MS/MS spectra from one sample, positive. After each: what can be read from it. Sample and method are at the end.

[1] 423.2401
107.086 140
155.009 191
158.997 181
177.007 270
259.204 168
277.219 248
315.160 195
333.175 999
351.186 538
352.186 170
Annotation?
Low-mass fragments fit 107.086 C8H11+. tR 7.9 min.

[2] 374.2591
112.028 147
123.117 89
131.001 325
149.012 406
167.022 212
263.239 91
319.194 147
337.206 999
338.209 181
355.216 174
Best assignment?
Low-mass fragments fit 123.117 C9H15+. tR 8.1 min.

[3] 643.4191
147.116 71 C11H15+
275.201 55 C18H27O2+
331.195 73
333.202 662 C18H30NaO4+
334.206 82
349.193 60
361.235 145 C20H34NaO4+
641.249 207
641.405 169
643.419 999 C36H60NaO8+ (precursor)
What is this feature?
Best ion formula, uncertain: C36H60NaO8+. tR 7.4 min.

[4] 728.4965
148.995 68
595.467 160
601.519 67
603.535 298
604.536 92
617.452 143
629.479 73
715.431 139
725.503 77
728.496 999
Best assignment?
Unknown. tR 9.7 min.

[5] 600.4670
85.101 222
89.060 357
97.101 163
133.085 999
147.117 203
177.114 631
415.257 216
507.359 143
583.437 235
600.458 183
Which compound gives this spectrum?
Low-mass fragments fit 147.117 C11H15+, 97.101 C7H13+, 89.060 C4H9O2+, 85.101 C6H13+. Possible markers: 89.060 (polyethylene glycol unit). tR 7.8 min.

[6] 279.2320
67.055 305 C5H7+
79.053 242 C6H7+
81.070 782 C6H9+
95.086 999 C7H11+
109.101 795 C8H13+
121.102 207
123.115 251
137.133 191 C10H17+
149.135 163
279.229 213 C18H31O2+ (precursor)
What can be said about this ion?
Likely the lipid FA 18:3 (C18H30O2, [M+H]+). tR 8.2 min.

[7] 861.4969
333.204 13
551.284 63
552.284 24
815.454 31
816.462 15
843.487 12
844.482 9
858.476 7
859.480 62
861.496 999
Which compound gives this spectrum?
Losses from the precursor: H2O to 843.487, C2H6O to 815.454. tR 7.1 min.

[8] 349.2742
95.086 44 C7H11+
109.065 59 C7H9O+
123.081 181 C8H11O+
179.143 999 C12H19O+
180.147 110
293.215 81
349.272 314 C22H37O3+ (precursor)
Annotation?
[M+H]+ of C22H36O3; a weak lead is 12,15-Epoxy-13,14-dimethyleicosa-10,12,14-trienoic acid, CCCCCc1oc(C=CCCCCCCCCC(=O)O)c(C)c1C or something close to it. tR 8.7 min.
Possible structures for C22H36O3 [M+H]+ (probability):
  12,15-Epoxy-13,14-dimethyleicosa-10,12,14-trienoic acid, CCCCCc1oc(C=CCCCCCCCCC(=O)O)c(C)c1C: 0.50
  10-(4-octylfuran-3-yl)dec-8-enoic acid, CCCCCCCCc1cocc1CC=CCCCCCCC(=O)O: 0.04
  not listed: 0.46

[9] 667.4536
333.205 134
334.207 60
389.228 99 C21H34NaO5+
599.424 38
664.487 73
665.456 39
667.456 999 C39H64NaO7+ (precursor)
What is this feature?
Best ion formula, uncertain: C39H64NaO7+. tR 9.6 min.
Possible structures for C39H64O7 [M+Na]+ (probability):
  DG(9D3/9D3/0:0), CCCc1oc(CCCCCCCCC(=O)OCC(CO)OC(=O)CCCCCCCCc2oc(CCC)c(C)c2C)c(C)c1C: 0.09
  not listed: 0.91

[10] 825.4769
219.174 19 C15H23O+
220.177 15
275.201 17 C18H27O2+
315.194 19 C18H28NaO3+
335.255 13 C19H36NaO3+
533.273 133
534.274 40
625.442 12 C37H62NaO6+
823.517 17
825.475 999 C45H70NaO12+ (precursor)
Identity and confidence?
[M+Na]+ of C45H70O12; a weak lead is arabidopside B, CCC=CCC1C(=O)C=CC1CCCCCCCC(=O)OCC(COC1OC(CO)C(O)C(O)C1O)OC(=O)CCCCCCCC1C=CC(=O)C1CC=CCC or something close to it. Class: Fatty Acyls. tR 8.2 min.
Possible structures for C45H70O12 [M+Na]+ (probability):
  arabidopside B, CCC=CCC1C(=O)C=CC1CCCCCCCC(=O)OCC(COC1OC(CO)C(O)C(O)C1O)OC(=O)CCCCCCCC1C=CC(=O)C1CC=CCC: 0.57
  not listed: 0.43

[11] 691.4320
145.103 82
313.274 76 C19H37O3+
519.419 225
537.430 165
591.441 112
593.457 999 C37H62NaO4+ (H3PO4 lost)
594.459 509 C37H63NaO4+•
595.461 75
689.422 108
691.431 700 C37H65NaO8P+ (precursor)
What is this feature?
Likely the lipid PA 34:4 (C37H65O8P, [M+Na]+). tR 8.3 min.

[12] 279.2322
67.054 184 C5H7+
79.054 232 C6H7+
81.069 847 C6H9+
95.085 999 C7H11+
107.085 209 C8H11+
109.101 356 C8H13+
121.100 193 C9H13+
131.085 137 C10H11+
135.119 157
172.953 155
What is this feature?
Likely the lipid FA 18:3 (C18H30O2, [M+H]+). tR 7.1 min.

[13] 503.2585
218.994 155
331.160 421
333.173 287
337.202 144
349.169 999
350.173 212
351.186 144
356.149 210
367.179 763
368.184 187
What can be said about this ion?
Formula candidates: C27H39N2O5S+ (89% of fragment height). tR 7.5 min.

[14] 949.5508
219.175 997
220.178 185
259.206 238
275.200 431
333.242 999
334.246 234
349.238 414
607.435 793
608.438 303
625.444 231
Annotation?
Losses from the precursor: C12H20O10 to 625.444. tR 7.5 min.

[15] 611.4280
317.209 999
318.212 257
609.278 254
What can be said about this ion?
Best ion formula, uncertain: C36H60NaO6+. tR 7.3 min.

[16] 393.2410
83.086 49 C6H11+
95.086 142 C7H11+
98.984 373 H4O4P+
105.071 34
109.101 106 C8H13+
154.941 50
155.011 999 C3H8O5P+
210.969 41
What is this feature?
Ion formula C19H38O6P+; adduct and structure open. Class: Glycerophospholipids. tR 7.4 min.

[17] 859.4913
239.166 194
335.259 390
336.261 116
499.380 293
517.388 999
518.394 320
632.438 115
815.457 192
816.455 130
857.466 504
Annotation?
No annotation. tR 7.4 min.

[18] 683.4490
317.208 15 C18H30NaO3+
333.204 221 C18H30NaO4+
334.209 45
373.236 17
389.230 137 C21H34NaO5+
390.234 21
585.461 9
611.393 9
681.436 17
683.449 999 C39H64NaO8+ (precursor)
What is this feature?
Ion C39H64NaO8+, likely [M+Na]+ of C39H64O8; structure open. tR 8.4 min.

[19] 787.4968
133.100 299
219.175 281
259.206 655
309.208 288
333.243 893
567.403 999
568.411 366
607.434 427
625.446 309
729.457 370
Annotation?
Losses from the precursor: C6H12O6 to 607.434. Low-mass fragments fit 133.100 C10H13+. tR 7.5 min.

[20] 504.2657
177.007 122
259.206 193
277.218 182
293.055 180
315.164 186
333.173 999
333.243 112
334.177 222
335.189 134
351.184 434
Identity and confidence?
No annotation. tR 7.4 min.

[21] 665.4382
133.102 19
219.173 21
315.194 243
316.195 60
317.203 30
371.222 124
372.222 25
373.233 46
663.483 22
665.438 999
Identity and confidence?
Low-mass fragments fit 133.102 C10H13+. Formula candidates: C36H61N2O9+ (82% of fragment height). tR 9.0 min.

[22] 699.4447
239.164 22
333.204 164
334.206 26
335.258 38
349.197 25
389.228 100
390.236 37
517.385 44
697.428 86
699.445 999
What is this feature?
Not annotated. tR 8.0 min.

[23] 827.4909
219.174 10 C15H23O+
275.197 8 C16H28NaO2+
315.195 13 C20H27O3+
333.243 7 C21H33O3+
413.224 9
533.272 45
534.277 15
535.289 66
536.291 19
827.492 999 C45H72NaO12+ (precursor)
Annotation?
Best ion formula, uncertain: C45H72NaO12+. tR 8.1 min.
Possible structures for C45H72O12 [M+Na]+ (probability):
  CCC=CCC1C(=O)C=CC1CCCCCCCC(=O)OCC(COC1OC(CO)C(O)C(O)C1O)OC(=O)CCCCCCCC1C=CC(=O)C1CCCCC (in silico): 0.13
  not listed: 0.87

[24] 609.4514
145.102 114 C11H13+
185.132 92 C14H17+
211.148 92 C16H19+
351.270 95 C25H35O+
517.405 229 C36H53O2+ (C3H8O3 lost)
518.410 151 C36H54O2+•
535.415 244 C36H55O3+ (C3H6O2 lost)
591.440 252 C39H59O4+ (H2O lost)
592.448 100 C39H60O4+•
609.453 999 C39H61O5+ (precursor)
Identity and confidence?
Best ion formula, uncertain: C39H61O5+. tR 8.0 min.

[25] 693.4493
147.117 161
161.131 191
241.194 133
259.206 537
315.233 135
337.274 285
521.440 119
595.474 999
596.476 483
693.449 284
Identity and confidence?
Losses from the precursor: H3PO4 to 595.474. Low-mass fragments fit 147.117 C11H15+. tR 9.7 min.

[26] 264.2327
81.034 104 C5H5O+
81.070 72 C6H9+
84.082 52
86.096 72 C5H12N+
95.049 70 C6H7O+
112.076 73 C6H10NO+
138.092 96 C8H12NO+
179.142 119 C12H19O+ (C5H11N lost)
236.237 55 C16H30N+ (CO lost)
264.232 999 C17H30NO+ (precursor)
Identity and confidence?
A weak lead: FA 12:2 amide of piperidine, C17H29NO, [M+H]+. tR 7.9 min.

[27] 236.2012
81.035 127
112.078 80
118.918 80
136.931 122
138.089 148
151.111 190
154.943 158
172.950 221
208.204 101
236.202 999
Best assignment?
Best ion formula, uncertain: C15H26NO+. The call may need more than this one scan. tR 7.1 min.

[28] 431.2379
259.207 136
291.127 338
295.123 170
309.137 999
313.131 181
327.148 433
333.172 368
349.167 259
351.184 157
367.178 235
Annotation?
No annotation. tR 7.5 min.

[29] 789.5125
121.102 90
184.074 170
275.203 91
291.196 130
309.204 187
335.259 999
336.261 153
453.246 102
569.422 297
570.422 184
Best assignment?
Low-mass fragments fit 121.102 C9H13+. tR 8.7 min.

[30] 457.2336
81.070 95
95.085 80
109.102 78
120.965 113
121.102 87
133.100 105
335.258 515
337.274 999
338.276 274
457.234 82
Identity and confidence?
Ion formula C21H39NaO7P+; adduct and structure open. This ion alone may not settle the call. tR 7.1 min.

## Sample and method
Source given for the study: food metagenome
Acquired on: maXis
This injection: material: Cucumber_raw
Study: Qemistree Food data set with inputs
Tags: food, metabolome, Global FoodOmics
Accession: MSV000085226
